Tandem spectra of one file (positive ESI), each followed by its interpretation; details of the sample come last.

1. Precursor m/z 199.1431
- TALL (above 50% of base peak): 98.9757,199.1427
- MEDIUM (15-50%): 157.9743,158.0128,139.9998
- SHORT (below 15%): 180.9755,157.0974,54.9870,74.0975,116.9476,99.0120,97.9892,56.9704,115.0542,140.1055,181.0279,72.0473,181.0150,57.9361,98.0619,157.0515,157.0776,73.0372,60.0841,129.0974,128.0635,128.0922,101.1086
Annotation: Best ion formula, uncertain: C10H19N2O2+. This spectrum alone may not be enough to confirm it. Some main peaks are unassigned, so the spectrum may be mixed. tR 18.1 min.

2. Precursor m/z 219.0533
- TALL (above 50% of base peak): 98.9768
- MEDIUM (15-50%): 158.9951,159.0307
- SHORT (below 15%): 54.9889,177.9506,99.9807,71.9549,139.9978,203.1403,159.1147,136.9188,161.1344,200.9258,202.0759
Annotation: Reads as metal adduct ion. tR 18.2 min.

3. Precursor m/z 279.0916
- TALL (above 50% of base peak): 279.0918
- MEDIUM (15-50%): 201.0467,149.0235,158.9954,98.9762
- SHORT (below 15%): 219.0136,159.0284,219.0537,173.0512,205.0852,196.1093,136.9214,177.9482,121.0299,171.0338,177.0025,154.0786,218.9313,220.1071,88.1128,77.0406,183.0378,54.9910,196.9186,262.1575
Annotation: [M+H]+ of C18H15OP: Triphenylphosphine oxide, O=P(c1ccccc1)(c1ccccc1)c1ccccc1, or an isomer much like it. tR 18.2 min.

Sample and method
Organism: Homo sapiens
Study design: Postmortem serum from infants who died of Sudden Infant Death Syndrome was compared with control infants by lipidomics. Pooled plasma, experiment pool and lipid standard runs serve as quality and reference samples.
Clinical group: Sudden Infant Death Syndrome
Method: positive mode
Material: postmortem serum
Project: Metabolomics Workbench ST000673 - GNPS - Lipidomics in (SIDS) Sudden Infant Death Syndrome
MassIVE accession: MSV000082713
